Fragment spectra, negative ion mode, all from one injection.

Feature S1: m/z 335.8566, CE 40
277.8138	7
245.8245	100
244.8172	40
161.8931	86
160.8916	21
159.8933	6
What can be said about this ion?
Reads as inorganic or metal-containing ion. Confidence 0.80. It comes off at 47 s.

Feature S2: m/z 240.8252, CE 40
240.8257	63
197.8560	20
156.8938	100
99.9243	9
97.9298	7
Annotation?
Reads as inorganic or metal-containing ion. Confidence 0.80. It comes off at 139 s.

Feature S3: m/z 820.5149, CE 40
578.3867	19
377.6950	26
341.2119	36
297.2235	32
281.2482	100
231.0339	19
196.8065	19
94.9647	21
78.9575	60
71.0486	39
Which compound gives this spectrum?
Tentative composition C45H75NO10P-. This scan alone may not settle the call. Some main peaks are unassigned, so the spectrum may be mixed. It comes off at 213 s.

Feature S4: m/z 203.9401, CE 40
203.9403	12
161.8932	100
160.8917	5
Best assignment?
Reads as inorganic or metal-containing ion. Confidence 0.80. It comes off at 362 s.

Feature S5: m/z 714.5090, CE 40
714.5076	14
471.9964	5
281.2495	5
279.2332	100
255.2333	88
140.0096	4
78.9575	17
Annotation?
C39H73NO8P-; most likely C39H74NO8P as [M-H]-. No structure assigned. Confidence 0.99. It comes off at 420 s.
Peak formulas, by exact mass: m/z 714.5076 C39H73NO8P- (precursor); m/z 279.2332 C18H31O2-; m/z 255.2333 C16H31O2-

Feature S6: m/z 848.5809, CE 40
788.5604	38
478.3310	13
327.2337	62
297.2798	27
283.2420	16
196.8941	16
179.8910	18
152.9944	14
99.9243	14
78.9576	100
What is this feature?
The ion is C48H83NO9P-. This scan alone may not settle the call. The spectrum may be mixed. It comes off at 437 s.

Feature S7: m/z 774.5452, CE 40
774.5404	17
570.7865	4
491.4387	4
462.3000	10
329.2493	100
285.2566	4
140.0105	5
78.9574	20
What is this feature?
C45H77NO7P-; most likely C45H78NO7P as [M-H]-. No structure assigned. This scan alone may not settle the call. Confidence 0.93. It comes off at 493 s.
Peak formulas, by exact mass: m/z 774.5404 C45H77NO7P- (precursor); m/z 462.3000 C23H45NO6P-; m/z 329.2493 C22H33O2-

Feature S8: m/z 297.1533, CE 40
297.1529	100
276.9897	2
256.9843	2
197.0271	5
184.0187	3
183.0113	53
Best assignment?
C16H25O3S-; most likely C16H26O3S as [M-H]-. No structure assigned. This spectrum alone may not be enough to confirm it. Confidence 0.70. It comes off at 732 s.
Peak formulas, by exact mass: m/z 297.1529 C16H25O3S- (precursor); m/z 197.0271 C9H9O3S-; m/z 183.0113 C8H7O3S-

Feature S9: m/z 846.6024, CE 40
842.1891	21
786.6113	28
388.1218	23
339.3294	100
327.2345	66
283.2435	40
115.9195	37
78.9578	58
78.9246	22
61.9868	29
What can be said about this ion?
The ion is C49H85NO8P-. This scan alone may not settle the call. It comes off at 801 s.

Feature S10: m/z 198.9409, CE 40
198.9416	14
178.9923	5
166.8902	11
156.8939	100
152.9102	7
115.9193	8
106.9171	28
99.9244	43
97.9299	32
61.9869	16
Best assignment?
Reads as inorganic or metal-containing ion. Confidence 0.80. The spectrum may be mixed. It comes off at 1182 s.

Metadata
Organism or sample type: Mus musculus
Instrument: Thermo Q Exactive Plus Orbitrap
Preparation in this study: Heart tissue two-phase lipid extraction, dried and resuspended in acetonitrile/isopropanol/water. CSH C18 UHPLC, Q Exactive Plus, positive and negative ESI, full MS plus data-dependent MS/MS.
Material: heart
Time: 8 weeks post-surgery
Genotype: Fgf21 floxed control (wild type)
Method: negative ion mode, reversed phase C18
Treatment: sham surgery (control)
Data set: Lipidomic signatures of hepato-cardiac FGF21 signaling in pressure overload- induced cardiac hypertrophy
